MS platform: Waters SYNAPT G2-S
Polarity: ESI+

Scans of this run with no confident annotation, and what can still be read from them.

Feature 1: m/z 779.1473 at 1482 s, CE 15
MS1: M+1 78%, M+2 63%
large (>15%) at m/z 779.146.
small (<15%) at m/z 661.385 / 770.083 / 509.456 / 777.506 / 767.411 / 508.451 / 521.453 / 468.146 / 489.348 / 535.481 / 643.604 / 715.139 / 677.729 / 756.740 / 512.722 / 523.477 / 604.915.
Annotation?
Precursor loses CH2O2 + H2O to 715.139. Formula: undetermined. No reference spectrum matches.

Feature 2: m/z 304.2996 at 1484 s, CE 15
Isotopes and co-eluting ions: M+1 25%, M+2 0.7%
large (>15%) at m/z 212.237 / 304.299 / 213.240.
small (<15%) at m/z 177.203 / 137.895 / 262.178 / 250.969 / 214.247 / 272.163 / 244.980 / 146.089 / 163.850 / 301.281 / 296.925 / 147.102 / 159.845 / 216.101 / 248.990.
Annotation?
[M]+ of C21H38N; a weak lead is Benzododecinium, CCCCCCCCCCCC[N+](C)(C)Cc1ccccc1 or something close to it. Class: Benzene and substituted derivatives.
Peak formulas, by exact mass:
  212.237 C14H30N+ loss of C7H8
  304.299 precursor
Candidates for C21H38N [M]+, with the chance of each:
  Benzododecinium, CCCCCCCCCCCC[N+](C)(C)Cc1ccccc1 (34%)
  other (66%)

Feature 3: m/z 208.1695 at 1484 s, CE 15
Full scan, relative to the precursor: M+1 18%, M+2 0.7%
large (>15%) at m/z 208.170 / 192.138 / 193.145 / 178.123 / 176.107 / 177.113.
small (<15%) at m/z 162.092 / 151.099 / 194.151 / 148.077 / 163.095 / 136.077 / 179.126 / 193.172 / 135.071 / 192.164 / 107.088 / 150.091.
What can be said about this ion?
Tentative formulas, best first: C13H22NO+ (42% of fragment height). Top candidate: [M+H]+ of C13H21NO. Assuming C13H22NO+: assigned ions: 192.138 C12H18NO+, 178.123 C11H16NO+. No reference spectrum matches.

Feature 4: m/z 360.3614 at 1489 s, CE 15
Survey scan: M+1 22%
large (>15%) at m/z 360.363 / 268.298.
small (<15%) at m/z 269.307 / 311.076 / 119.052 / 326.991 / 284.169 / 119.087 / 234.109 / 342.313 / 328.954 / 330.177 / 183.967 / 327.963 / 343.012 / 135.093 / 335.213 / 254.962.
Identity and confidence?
Composition C25H46N+; not identified further.

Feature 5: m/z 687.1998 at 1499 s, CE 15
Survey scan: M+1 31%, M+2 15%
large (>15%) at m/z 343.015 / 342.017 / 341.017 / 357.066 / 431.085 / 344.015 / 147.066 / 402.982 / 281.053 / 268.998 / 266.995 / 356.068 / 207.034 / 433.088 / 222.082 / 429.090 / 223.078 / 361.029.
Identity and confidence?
Likely siloxane background ion. This scan alone may not settle the call.
